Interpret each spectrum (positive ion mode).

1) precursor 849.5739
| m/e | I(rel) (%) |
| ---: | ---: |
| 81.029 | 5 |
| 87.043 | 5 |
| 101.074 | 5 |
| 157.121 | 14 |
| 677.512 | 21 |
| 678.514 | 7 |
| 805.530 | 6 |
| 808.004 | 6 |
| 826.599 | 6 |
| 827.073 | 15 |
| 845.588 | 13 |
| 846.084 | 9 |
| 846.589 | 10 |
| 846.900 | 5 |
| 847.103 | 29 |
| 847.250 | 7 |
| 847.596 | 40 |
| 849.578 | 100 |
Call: Fragments with one fitting formula: 87.043 C4H7O2+. No confident formula. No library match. Eluted at 9.8 min.

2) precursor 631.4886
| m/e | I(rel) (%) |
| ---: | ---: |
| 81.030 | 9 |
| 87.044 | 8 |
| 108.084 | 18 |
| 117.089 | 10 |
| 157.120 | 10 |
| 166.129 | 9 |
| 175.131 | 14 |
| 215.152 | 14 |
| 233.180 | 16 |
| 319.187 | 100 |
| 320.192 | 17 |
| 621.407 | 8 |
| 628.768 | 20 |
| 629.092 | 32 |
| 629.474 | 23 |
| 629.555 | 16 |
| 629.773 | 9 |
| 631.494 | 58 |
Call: Fragments with one fitting formula: 87.044 C4H7O2+. No confident formula. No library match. Eluted at 9.9 min.

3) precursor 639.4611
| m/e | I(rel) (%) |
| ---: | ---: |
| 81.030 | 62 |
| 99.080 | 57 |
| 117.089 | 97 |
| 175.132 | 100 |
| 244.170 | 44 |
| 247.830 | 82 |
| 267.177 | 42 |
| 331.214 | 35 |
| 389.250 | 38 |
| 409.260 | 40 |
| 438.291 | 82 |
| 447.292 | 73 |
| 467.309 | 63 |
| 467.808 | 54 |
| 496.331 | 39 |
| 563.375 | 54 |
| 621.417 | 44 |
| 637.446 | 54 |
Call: Fragments with one fitting formula: 99.080 C6H11O+. No confident formula. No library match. Eluted at 9.9 min.

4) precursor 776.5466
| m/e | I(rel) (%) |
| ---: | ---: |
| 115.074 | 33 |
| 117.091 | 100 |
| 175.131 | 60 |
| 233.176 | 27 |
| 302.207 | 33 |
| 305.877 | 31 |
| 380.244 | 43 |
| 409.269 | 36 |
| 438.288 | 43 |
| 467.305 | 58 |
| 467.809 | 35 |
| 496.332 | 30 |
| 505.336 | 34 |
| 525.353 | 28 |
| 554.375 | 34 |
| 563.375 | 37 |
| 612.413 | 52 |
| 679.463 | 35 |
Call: Fragments with one fitting formula: 117.091 C6H13O2+. No confident formula. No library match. Eluted at 9.9 min.

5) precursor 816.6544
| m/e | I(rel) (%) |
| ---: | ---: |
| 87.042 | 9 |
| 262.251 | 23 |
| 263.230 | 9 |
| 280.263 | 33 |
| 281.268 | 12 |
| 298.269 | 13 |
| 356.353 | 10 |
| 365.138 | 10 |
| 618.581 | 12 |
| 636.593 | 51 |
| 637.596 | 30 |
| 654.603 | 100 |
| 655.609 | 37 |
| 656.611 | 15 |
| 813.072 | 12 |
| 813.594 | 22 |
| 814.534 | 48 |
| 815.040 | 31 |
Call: Tentatively the lipid HexCer 40:1;O4 (C46H89NO10, [M+H]+). Estimated probability 0.50. Eluted at 9.9 min.
Peak formulas, by exact mass: m/z 654.603 C40H80NO5+; m/z 636.593 C40H78NO4+; m/z 618.581 C40H76NO3+; m/z 280.263 C18H34NO+; m/z 262.251 C18H32N+

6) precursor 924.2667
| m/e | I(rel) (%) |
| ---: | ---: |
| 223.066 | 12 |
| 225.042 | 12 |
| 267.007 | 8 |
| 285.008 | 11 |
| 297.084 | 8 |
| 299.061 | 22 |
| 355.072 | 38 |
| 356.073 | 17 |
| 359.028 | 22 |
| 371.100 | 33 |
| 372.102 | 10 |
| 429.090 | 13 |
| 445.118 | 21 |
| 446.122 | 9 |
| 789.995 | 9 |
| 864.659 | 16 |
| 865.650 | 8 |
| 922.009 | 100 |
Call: Likely siloxane background ion. Estimated probability 0.95. Eluted at 9.9 min.

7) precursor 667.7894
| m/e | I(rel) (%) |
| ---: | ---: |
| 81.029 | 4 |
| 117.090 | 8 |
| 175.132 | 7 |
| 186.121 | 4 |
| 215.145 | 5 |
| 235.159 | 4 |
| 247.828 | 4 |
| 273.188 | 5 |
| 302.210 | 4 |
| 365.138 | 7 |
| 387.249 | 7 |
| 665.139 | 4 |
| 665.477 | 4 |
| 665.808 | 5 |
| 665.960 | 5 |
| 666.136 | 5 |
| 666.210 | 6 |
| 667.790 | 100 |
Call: Likely inorganic or metal-containing ion. This scan alone may not settle the call. Estimated probability 0.78. Eluted at 9.9 min.

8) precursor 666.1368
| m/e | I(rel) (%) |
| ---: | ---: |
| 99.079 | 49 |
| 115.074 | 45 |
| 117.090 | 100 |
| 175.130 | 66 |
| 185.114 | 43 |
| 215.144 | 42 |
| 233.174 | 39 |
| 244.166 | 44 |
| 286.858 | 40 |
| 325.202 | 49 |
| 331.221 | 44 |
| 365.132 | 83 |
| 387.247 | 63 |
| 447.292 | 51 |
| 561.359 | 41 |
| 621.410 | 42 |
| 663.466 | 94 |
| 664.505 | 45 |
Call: Likely inorganic or metal-containing ion. This scan alone may not settle the call. Estimated probability 0.73. Eluted at 9.9 min.

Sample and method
Sample origin: Homo sapiens
Instrument: maXis
Sample metadata: material: feces
Study: Danone fermentation study
Keywords: fecal, fermentation, fermented foods
MassIVE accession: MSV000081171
